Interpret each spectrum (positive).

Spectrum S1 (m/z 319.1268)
303.1287 69; 300.1848 51; 283.1069 224 [C16H15N2O3+]; 256.1022 315; 255.1117 170 [C15H15N2O2+]; 253.1689 54; 246.9853 49; 242.0959 237; 241.0969 1000 [C14H13N2O2+]; 241.0328 63; 240.0911 212; 229.0950 99 [C13H13N2O2+]; 229.0718 86; 228.0829 50; 227.1166 133 [C14H15N2O+]; 227.0781 149; 226.0743 374; 216.0637 50 [C12H10NO3+]; 214.1001 103; 213.0944 194; 212.0994 59; 200.0942 63; 196.0975 50 [C10H14NO3+]; 196.0787 55; 122.1091 48
ID: Likely formula C16H18N2O5 ([M+H]+, ion C16H19N2O5+). It comes off at 3.3 min.
Possible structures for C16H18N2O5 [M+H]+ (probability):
  C=CC1=C(C)C(O)(C=C2NC(=O)C(CCC(=O)O)=C2C)NC1=O 0.09
  C=CC1=C(C)C(=O)NC1(O)C=C1NC(=O)C(CCC(=O)O)=C1C 0.08
  C=CC1=C(C)C(=O)NC1=CC1(O)NC(=O)C(CCC(=O)O)=C1C 0.05
  something else 0.78

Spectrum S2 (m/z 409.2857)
409.2845 875 [precursor]; 392.2707 28; 392.2237 20; 391.2770 48 [C26H35N2O+]; 391.2454 54; 359.2431 25; 337.2063 21; 290.9610 22; 222.1849 118 [C14H24NO+]; 209.1738 118; 208.1704 1000 [C13H22NO+]; 204.1776 31; 190.1604 22; 180.0780 20; 151.1220 24; 147.1207 25
ID: Ion formula probably C26H37N2O2+. Class: Quinolizidines. It comes off at 3.5 min.

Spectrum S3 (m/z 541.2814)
462.3155 104; 461.3302 283; 445.3263 135; 444.3217 400; 444.2741 76; 443.3110 1000 [C26H44NaO4+]; 443.2300 192; 404.0153 57; 351.1357 55; 299.0555 63 [C11H16NaO6S+]; 225.1058 54; 163.1469 58; 149.1372 67; 111.0757 56
ID: Ion formula probably C26H46NaO8S+. Class: Steroids and steroid derivatives. It comes off at 4.2 min.

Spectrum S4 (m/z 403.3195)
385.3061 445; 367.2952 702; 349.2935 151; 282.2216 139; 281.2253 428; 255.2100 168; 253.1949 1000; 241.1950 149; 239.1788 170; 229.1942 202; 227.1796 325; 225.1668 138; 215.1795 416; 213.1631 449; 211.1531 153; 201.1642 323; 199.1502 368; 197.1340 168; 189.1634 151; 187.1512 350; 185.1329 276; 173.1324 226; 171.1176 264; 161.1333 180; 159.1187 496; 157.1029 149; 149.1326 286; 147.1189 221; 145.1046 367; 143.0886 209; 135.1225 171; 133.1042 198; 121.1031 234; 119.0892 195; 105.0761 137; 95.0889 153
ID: Composition C26H43O3+; not identified further. It comes off at 4.5 min.

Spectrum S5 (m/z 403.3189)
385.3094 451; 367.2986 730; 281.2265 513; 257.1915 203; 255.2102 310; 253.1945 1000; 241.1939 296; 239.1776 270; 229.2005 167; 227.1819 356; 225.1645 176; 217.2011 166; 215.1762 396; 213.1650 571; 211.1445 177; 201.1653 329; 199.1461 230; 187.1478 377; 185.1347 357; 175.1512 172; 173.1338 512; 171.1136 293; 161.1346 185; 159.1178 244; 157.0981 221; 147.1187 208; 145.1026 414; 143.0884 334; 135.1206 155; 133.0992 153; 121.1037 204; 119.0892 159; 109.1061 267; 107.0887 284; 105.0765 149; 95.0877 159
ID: Composition C26H43O3+; not identified further. Some main peaks are unassigned, so the spectrum may be mixed. It comes off at 4.6 min.

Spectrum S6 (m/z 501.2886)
403.3107 226; 386.3132 418; 385.3064 989; 368.3031 348; 367.3000 1000 [C23H43OS+]; 349.2917 112; 295.2400 79; 285.2241 90 [C17H33OS+]; 282.2278 108; 281.2262 335; 255.2058 126; 254.1986 122; 253.1979 495 [C16H29S+]; 241.1984 100 [C15H29S+]; 239.1768 104 [C18H23+]; 227.1769 169 [C17H23+]; 225.1638 75 [C17H21+]; 215.1803 239 [C16H23+]; 214.1666 68; 213.1619 242 [C16H21+]; 201.1664 104 [C12H25S+]; 199.1491 147 [C15H19+]; 189.1639 68 [C14H21+]; 187.1490 118 [C14H19+]; 185.1328 84 [C14H17+]; 173.1366 78 [C10H21S+]; 171.1199 112 [C10H19S+]; 161.1354 91 [C9H21S+]; 159.1190 140 [C9H19S+]; 157.1023 80 [C12H13+]; 149.1323 71 [C11H17+]; 147.1190 146 [C8H19S+]; 143.0887 89 [C8H15S+]; 135.1186 104; 107.0871 74; 95.0903 96
ID: [M+H-H2O]+ of C26H46O8S; probably CC(CCC(CCO)OS(=O)(=O)O)C1CCC2C3C(O)CC4CC(O)CCC4(C)C3CC(O)C12C or a near isomer. Class: Steroids and steroid derivatives. It comes off at 4.6 min.
Possible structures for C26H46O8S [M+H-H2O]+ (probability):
  CC(CCC(CCO)OS(=O)(=O)O)C1CCC2C3C(O)CC4CC(O)CCC4(C)C3CC(O)C12C 0.22
  CC(CCC(O)CCOS(=O)(=O)O)C1CCC2C3C(O)CC4CC(O)CCC4(C)C3CC(O)C12C (in silico) 0.03
  something else 0.75

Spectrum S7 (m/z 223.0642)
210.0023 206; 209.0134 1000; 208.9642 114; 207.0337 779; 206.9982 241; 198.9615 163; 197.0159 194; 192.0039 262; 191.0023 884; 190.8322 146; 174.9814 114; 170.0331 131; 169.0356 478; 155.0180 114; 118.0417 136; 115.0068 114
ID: Likely metal adduct ion. It comes off at 4.7 min.

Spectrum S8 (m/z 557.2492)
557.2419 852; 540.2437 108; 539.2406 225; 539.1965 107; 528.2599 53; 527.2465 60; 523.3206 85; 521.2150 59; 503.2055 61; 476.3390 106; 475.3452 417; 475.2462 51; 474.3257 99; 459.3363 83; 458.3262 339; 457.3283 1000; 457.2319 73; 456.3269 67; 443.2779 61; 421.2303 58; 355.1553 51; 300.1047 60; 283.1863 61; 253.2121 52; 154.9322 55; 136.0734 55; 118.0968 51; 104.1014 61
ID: Losses from the precursor: H2O to 539.2406. Low-mass fragments fit 118.0968 C4H12N3O+. No confident formula. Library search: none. It comes off at 4.7 min.

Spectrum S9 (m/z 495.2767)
416.3260 119; 415.3189 569 [C27H43O3+]; 398.3095 196; 397.3085 863 [C27H41O2+]; 379.2946 145; 289.2048 70; 287.2004 70 [C19H27O2+]; 273.2190 82 [C19H29O+]; 271.2076 150; 256.2173 139; 256.1740 75; 255.2106 1000 [C19H27+]; 254.1993 295; 253.1947 958 [C19H25+]; 239.1823 120 [C15H27S+]; 215.1813 183 [C13H27S+]; 213.1622 197 [C16H21+]; 211.1490 123 [C16H19+]; 201.1643 210 [C15H21+]; 199.1566 76; 187.1529 179 [C11H23S+]; 186.1350 77; 185.1349 140 [C11H21S+]; 173.1305 202 [C13H17+]; 171.1154 171 [C13H15+]; 161.1361 104 [C9H21S+]; 159.1198 207 [C9H19S+]; 147.1180 232 [C11H15+]; 145.1037 292 [C8H17S+]; 141.0930 93; 135.1185 71; 131.0901 69 [C7H15S+]; 119.0888 82 [C6H15S+]; 107.0912 232; 97.1067 83; 95.0918 85
ID: Ion formula probably C27H43O6S+. Another ion of the same compound would help confirm this. It comes off at 4.7 min.

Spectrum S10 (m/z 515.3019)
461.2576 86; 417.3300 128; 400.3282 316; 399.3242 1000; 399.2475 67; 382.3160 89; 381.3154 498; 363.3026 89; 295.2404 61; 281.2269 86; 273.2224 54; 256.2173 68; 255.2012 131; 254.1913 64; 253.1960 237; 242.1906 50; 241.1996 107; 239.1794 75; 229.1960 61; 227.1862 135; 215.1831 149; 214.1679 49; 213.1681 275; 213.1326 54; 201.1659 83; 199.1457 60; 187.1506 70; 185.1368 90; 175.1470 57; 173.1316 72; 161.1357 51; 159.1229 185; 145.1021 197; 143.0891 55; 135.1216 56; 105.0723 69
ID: Likely formula C27H46O7S ([M+H]+, ion C27H47O7S+). Some main peaks are unassigned, so the spectrum may be mixed. It comes off at 4.8 min.

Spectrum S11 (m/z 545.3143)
493.9776 88; 475.2766 95; 429.3337 238; 414.3437 99; 413.3291 235 [C24H45O5+]; 412.3193 193; 411.3210 654; 396.3289 82; 395.3315 303 [C25H47OS+]; 395.2979 81; 393.3304 135; 381.3134 95 [C27H41O+]; 295.2409 74 [C22H31+]; 271.2044 183 [C19H27O+]; 267.2110 78 [C20H27+]; 256.2120 208; 255.2128 1000; 255.1721 122 [C18H23O+]; 253.1924 536 [C19H25+]; 239.1881 94; 227.1781 99 [C17H23+]; 215.1811 124; 213.1634 154 [C16H21+]; 201.1687 87 [C12H25S+]; 197.1352 77 [C12H21S+]; 173.1365 119 [C10H21S+]; 157.1082 83; 149.1373 108; 147.1218 74; 145.0999 114 [C11H13+]; 142.9347 76; 135.1239 87; 133.1008 86 [C10H13+]; 121.1065 423; 109.1070 163; 109.0941 83
ID: Ion formula probably C28H49O8S+. It comes off at 4.9 min.

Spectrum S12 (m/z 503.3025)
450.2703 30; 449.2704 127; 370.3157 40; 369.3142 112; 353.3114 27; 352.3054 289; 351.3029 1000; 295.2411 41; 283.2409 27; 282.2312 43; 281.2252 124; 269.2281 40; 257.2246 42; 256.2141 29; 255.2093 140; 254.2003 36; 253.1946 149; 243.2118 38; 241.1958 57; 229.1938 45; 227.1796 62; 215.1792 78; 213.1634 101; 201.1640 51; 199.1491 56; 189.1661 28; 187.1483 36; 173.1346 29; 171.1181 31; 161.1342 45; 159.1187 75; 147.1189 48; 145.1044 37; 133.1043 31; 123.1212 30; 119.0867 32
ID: Likely formula C26H46O7S ([M+H]+, ion C26H47O7S+). Some main peaks are unassigned, so the spectrum may be mixed. It comes off at 5.0 min.

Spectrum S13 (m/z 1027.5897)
1027.5929 43; 949.6480 33; 949.5931 25; 948.6306 115; 947.6297 152 [C52H92NaO11S+]; 945.5889 33; 930.6280 31; 929.6178 67 [C52H90NaO10S+]; 868.6649 29; 867.6754 36; 850.6555 33; 849.6682 65; 543.2960 41; 527.2903 37; 526.2905 123; 525.2845 414; 521.3316 35; 520.3284 46; 507.2764 33; 468.2898 44; 467.2780 107; 449.2664 27; 446.3301 74; 445.3266 331; 441.3616 26; 440.3696 34; 429.3257 63; 428.3190 324; 427.3159 1000; 422.3597 38; 409.3040 46 [C26H42NaO2+]; 388.3210 30; 387.3236 45; 370.3152 33; 369.3169 128; 351.3031 46
ID: Ion formula probably C52H92NaO14S2+. It comes off at 5.0 min.

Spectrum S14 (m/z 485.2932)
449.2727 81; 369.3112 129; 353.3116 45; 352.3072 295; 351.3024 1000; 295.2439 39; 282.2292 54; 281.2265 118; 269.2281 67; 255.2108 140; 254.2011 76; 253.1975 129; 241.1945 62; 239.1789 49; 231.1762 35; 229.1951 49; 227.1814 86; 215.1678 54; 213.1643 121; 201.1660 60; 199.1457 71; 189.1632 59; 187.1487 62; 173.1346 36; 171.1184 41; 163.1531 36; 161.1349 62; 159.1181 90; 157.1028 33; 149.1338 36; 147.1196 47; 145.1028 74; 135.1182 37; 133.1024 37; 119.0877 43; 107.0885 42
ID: Composition C26H45O6S+; not identified further. Some main peaks are unassigned, so the spectrum may be mixed. It comes off at 5.0 min.

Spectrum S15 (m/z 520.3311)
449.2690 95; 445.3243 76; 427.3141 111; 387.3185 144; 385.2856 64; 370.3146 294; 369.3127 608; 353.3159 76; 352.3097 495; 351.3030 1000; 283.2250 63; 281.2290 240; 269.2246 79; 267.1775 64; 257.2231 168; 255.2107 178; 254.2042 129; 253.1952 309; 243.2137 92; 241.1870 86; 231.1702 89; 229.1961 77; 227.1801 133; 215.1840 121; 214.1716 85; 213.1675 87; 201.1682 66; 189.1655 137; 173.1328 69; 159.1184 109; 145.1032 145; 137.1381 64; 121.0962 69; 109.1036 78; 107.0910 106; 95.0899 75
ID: Ion formula probably C26H50NO7S+. It comes off at 5.1 min.

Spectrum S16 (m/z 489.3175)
489.3181 883 [precursor]; 487.3222 44; 487.2708 64; 472.2997 197; 471.3055 1000 [C27H44NaO5+]; 471.1949 48; 453.2945 76; 446.3285 56; 445.3474 120; 445.3071 50; 444.3228 48; 443.3187 105; 428.3185 220; 427.3189 457 [C26H44NaO3+]; 427.2088 61; 352.3050 294; 351.3071 106 [C26H39+]; 283.2405 47; 282.2168 51; 255.2100 78; 253.1917 64; 230.1972 66; 228.1854 52; 227.1794 55 [C17H23+]; 225.1673 47; 214.1667 42; 213.1684 113; 188.1486 93; 171.1080 44; 164.1532 43; 159.1135 61; 146.1043 53; 145.1041 153; 123.1172 42 [C9H15+]; 107.0784 43; 98.1025 46
ID: Likely formula C27H46O6 ([M+Na]+, ion C27H46NaO6+). Class: Steroids and steroid derivatives. This scan alone may not settle the call. It comes off at 5.1 min.
Possible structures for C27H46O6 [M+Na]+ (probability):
  CC(CCC(O)C(C)C(=O)O)C1CCC2C3C(O)CC4CC(O)CCC4(C)C3CC(O)C12C 0.07
  CC(CCCC(C)(O)C(=O)O)C1CCC2C3C(O)CC4CC(O)CCC4(C)C3CC(O)C12C 0.05
  something else 0.88

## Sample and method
Source given for the study: animalia
MS platform: maXis
Preparation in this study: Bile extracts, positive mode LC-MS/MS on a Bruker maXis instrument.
Method: positive mode LC-MS/MS, maXis
Material: bile
Dataset: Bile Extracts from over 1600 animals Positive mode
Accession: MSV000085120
